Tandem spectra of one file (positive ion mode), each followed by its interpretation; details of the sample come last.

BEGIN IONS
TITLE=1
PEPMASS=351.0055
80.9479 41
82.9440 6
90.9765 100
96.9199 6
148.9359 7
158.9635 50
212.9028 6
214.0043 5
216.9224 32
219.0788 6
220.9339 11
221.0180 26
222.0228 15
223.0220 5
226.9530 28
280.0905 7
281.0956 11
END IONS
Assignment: Likely inorganic or metal-containing ion. It comes off at 12 s.

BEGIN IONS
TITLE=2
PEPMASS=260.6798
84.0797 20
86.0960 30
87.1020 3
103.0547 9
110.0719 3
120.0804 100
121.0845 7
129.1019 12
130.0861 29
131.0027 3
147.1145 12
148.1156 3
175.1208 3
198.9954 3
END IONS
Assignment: Formula: undetermined. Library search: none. It comes off at 219 s.

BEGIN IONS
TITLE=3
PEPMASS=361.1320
91.0554 1
116.0681 2
143.0820 10 C6H11N2O2+
159.1164 1
165.0696 19 C13H9+
166.0778 45 C13H10+•
167.0829 9
179.0876 3
193.0763 2
201.0465 100 C13H10Cl+
202.0513 21
202.9763 1
202.9995 2
203.0440 34 C10H7N2O3+
204.0466 4
206.0966 3
228.0596 4
229.0590 2
240.0591 13
241.0648 5
242.0711 5
243.0587 1
244.0722 1
END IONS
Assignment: Likely formula C19H21ClN2O3 ([M+H]+, ion C19H22ClN2O3+). It comes off at 338 s.
Ranked candidates for C19H21ClN2O3 [M+H]+: O=C(O)C[N+]1([O-])CCN(C(c2ccccc2)c2ccc(Cl)cc2)CC1 (in silico) 0.22; other 0.78

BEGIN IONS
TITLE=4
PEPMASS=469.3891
81.0693 15 C6H9+
85.0282 24 C4H5O2+
93.0683 13
95.0855 24 C7H11+
97.1021 16 C7H13+
109.1008 21 C8H13+
119.0869 11
121.0643 15 C8H9O+
121.0989 11
123.1172 14 C9H15+
133.1011 36 C10H13+
135.1145 25
137.1316 19 C10H17+
139.1120 16 C9H15O+
147.1167 15 C11H15+
149.1325 27 C11H17+
153.1272 18 C10H17O+
159.1182 16
161.1320 16 C12H17+
163.1499 18
167.1441 12
173.1320 15 C13H17+
177.1654 12
189.1652 18
193.1582 12 C13H21O+
207.1747 12 C14H23O+
263.2369 12 C18H31O+
291.2324 63
292.2380 14
317.2782 12
349.3427 14
397.3448 16 C28H45O+ (loss of H8O4)
415.3564 100 C28H47O2+ (loss of 3 H2O)
416.3583 42
433.3693 19 C28H49O3+ (loss of 2 H2O)
434.3688 14
END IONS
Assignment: Ion formula probably C28H53O5+. A better scan would help confirm this. It comes off at 534 s.

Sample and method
Species: Homo sapiens
Mass spectrometer: maXis
Clinical group: HIV-, Current MDD
Material: blood plasma
Dataset: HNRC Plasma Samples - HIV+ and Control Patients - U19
